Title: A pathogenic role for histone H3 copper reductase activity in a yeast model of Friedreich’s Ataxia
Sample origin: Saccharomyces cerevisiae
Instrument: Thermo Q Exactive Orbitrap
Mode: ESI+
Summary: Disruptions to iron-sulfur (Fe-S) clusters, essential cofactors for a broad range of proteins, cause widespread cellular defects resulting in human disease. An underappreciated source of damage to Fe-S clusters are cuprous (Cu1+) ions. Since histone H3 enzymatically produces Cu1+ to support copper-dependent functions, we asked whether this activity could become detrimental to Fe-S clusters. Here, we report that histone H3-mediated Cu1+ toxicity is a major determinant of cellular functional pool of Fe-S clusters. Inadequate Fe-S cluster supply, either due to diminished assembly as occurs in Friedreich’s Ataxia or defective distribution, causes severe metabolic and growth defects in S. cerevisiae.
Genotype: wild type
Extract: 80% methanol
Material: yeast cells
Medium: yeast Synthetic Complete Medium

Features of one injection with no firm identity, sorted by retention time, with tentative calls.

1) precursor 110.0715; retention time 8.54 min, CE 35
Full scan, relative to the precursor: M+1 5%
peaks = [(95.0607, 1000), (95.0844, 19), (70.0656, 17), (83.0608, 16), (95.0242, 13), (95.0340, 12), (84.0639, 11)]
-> Ion formula C5H8N3+; adduct and structure open. A better scan would help confirm this.

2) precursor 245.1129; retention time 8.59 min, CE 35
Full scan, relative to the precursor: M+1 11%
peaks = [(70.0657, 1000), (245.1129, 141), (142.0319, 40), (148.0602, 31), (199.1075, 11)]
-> Best ion formula, uncertain: C10H17N2O5+. Class: Carboxylic acids and derivatives.
Peaks:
m/z 245.1129 C10H17N2O5+ (precursor)
m/z 70.0657 C4H8N+
Ranked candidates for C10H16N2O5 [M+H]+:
Prolylglutamic acid, O=C(O)CCC(NC(=O)C1CCCN1)C(=O)O: 18%
not listed: 82%

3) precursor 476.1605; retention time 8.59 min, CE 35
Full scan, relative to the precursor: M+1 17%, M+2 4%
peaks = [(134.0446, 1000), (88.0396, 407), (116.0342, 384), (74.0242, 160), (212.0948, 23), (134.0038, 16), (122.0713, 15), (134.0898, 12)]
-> Small ions: 116.0342 C4H6NO3+, 88.0396 C3H6NO2+, 74.0242 C2H4NO2+. Tentative formulas, best first: C29H22N3O4+, score 0.11. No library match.

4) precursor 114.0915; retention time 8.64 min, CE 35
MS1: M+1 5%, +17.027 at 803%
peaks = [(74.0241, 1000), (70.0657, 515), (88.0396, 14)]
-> Likely formula C6H11NO ([M+H]+, ion C6H12NO+). Some main peaks are unassigned, so the spectrum may be mixed.

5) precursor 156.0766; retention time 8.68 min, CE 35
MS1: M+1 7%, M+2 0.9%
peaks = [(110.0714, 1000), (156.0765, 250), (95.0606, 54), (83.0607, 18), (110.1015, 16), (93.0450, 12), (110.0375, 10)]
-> Likely histidine, NC(Cc1c[nH]cn1)C(=O)O or a close isomer (C6H9N3O2, [M+H]+). Class: Carboxylic acids and derivatives.
Peaks:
m/z 156.0765 C6H10N3O2+ (precursor)
m/z 110.0714 C5H8N3+
m/z 95.0606 C5H7N2+
Ranked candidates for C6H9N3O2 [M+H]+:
histidine, NC(Cc1c[nH]cn1)C(=O)O: 45%
not listed: 55%

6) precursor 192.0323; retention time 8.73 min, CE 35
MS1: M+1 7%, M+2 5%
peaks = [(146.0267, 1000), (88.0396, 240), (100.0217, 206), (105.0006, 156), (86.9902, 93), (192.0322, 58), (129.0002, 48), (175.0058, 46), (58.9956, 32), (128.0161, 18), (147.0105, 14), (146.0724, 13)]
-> Tentatively 2-methyl-1,3-thiazolidine-2,4-dicarboxylic acid, CC1(C(=O)O)NC(C(=O)O)CS1 (C6H9NO4S, [M+H]+). Class: Carboxylic acids and derivatives.
Peaks:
m/z 192.0322 C6H10NO4S+ (precursor)
m/z 175.0058 C6H7O4S+
m/z 146.0267 C5H8NO2S+
m/z 129.0002 C5H5O2S+
m/z 105.0006 C3H5O2S+
m/z 100.0217 C4H6NS+
m/z 88.0396 C3H6NO2+
m/z 86.9902 C3H3OS+
Ranked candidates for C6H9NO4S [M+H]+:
2-methyl-1,3-thiazolidine-2,4-dicarboxylic acid, CC1(C(=O)O)NC(C(=O)O)CS1: 50%
2-(carboxymethyl)-1,3-thiazolidine-4-carboxylic acid, O=C(O)CC1NC(C(=O)O)CS1: 8%
2-methyl-1,3-thiazolidine-2,5-dicarboxylic acid, CC1(C(=O)O)NCC(C(=O)O)S1: 5%
thiomorpholine-3,5-dicarboxylic acid, O=C(O)C1CSCC(C(=O)O)N1: 4%
not listed: 33%

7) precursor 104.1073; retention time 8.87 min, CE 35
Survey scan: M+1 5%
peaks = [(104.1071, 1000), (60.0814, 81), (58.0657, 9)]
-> Best ion formula, uncertain: C5H14NO+.
Peaks:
m/z 104.1071 C5H14NO+ (precursor)
m/z 60.0814 C3H10N+
m/z 58.0657 C3H8N+

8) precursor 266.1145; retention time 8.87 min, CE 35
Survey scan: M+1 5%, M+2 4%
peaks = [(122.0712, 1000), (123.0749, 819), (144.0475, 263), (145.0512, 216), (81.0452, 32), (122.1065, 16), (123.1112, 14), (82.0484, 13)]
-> Likely Thiamine, Cc1ncc(C[n+]2csc(CCO)c2C)c(N)n1 (C12H17N4OS, [M]+). Class: Diazines. The selected precursor is its M+1 isotope peak.

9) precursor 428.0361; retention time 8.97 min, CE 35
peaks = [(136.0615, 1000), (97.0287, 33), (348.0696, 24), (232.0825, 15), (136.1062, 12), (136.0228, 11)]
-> Tentatively Adenosine 5'-diphosphate, Nc1ncnc2c1ncn2C1OC(COP(=O)(O)OP(=O)(O)O)C(O)C1O (C10H15N5O10P2, [M+H]+). Class: Purine nucleotides.
Ranked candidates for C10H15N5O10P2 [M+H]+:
Adenosine 5'-diphosphate, Nc1ncnc2c1ncn2C1OC(COP(=O)(O)OP(=O)(O)O)C(O)C1O: 69%
Adenosine 3',5'-diphosphate, Nc1ncnc2c1ncn2C1OC(COP(=O)(O)O)C(OP(=O)(O)O)C1O: 5%
not listed: 26%

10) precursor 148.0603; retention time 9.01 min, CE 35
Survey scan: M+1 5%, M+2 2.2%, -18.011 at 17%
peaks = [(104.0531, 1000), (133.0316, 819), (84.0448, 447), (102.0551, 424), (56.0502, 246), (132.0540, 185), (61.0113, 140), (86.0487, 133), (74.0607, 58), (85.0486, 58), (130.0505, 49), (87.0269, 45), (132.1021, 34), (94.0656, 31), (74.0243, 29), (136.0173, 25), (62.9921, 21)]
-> Likely glutamic acid, NC(CCC(=O)O)C(=O)O (C5H9NO4, [M+H]+). Some main peaks are unassigned, so the spectrum may be mixed.

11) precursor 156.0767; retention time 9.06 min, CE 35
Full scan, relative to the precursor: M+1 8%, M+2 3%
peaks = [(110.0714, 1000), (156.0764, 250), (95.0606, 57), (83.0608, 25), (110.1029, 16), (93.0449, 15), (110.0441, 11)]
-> Likely histidine, NC(Cc1c[nH]cn1)C(=O)O or a close isomer (C6H9N3O2, [M+H]+). Class: Carboxylic acids and derivatives.
Peaks:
m/z 156.0764 C6H10N3O2+ (precursor)
m/z 110.0714 C5H8N3+
m/z 95.0606 C5H7N2+
Ranked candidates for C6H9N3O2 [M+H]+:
histidine, NC(Cc1c[nH]cn1)C(=O)O: 45%
not listed: 55%

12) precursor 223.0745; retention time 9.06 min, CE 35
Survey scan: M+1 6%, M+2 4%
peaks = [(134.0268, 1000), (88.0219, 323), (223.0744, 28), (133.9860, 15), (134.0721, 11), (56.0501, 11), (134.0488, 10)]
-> Likely Cystathionine, NC(CCSCC(N)C(=O)O)C(=O)O (C7H14N2O4S, [M+H]+). Class: Carboxylic acids and derivatives.
Peaks:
m/z 223.0744 C7H15N2O4S+ (precursor)
m/z 134.0268 C4H8NO2S+
m/z 88.0219 C3H6NS+
Ranked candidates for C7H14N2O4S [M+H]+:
Cystathionine, NC(CCSCC(N)C(=O)O)C(=O)O: 89%
not listed: 11%

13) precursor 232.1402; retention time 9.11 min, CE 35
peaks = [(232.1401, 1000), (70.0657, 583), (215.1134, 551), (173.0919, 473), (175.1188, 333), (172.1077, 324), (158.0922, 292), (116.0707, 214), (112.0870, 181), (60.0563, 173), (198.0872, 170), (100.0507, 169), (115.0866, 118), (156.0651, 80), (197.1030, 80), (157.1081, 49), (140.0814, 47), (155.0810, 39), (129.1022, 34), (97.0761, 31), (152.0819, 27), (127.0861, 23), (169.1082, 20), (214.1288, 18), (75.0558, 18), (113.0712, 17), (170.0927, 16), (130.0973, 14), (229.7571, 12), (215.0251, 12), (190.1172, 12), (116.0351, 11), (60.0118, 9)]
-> Tentatively Gly-Arg, N=C(N)NCCCC(NC(=O)CN)C(=O)O or a related isomer (C8H17N5O3, [M+H]+). Class: Carboxylic acids and derivatives.
Peaks:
m/z 232.1401 C8H18N5O3+ (precursor)
m/z 215.1134 C8H15N4O3+
m/z 197.1030 C8H13N4O2+
m/z 175.1188 C6H15N4O2+
m/z 173.0919 C7H13N2O3+
m/z 172.1077 C7H14N3O2+
m/z 158.0922 C6H12N3O2+
m/z 157.1081 C6H13N4O+
m/z 155.0810 C7H11N2O2+
m/z 152.0819 C7H10N3O+
m/z 140.0814 C6H10N3O+
m/z 129.1022 C6H13N2O+
m/z 116.0707 C5H10NO2+
m/z 115.0866 C5H11N2O+
m/z 112.0870 C5H10N3+
m/z 100.0507 C3H6N3O+
m/z 97.0761 C5H9N2+
m/z 70.0657 C4H8N+
Ranked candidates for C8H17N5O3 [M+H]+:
Gly-Arg, N=C(N)NCCCC(NC(=O)CN)C(=O)O: 64%
Arginylglycine, N=C(N)NCCCC(N)C(=O)NCC(=O)O: 3%
not listed: 33%

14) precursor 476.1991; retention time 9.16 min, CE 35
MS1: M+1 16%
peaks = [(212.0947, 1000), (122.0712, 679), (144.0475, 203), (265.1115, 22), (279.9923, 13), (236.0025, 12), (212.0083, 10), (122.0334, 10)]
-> Tentative formulas, best first: C25H29F3N3OS+, score 0.48. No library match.

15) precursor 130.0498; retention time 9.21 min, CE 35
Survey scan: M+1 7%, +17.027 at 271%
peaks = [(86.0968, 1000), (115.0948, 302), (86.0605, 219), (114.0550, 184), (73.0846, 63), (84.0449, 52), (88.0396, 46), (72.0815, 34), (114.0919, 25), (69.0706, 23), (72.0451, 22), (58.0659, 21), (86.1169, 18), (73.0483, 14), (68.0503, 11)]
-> Best ion formula, uncertain: C5H8NO3+. Some main peaks are unassigned, so the spectrum may be mixed.
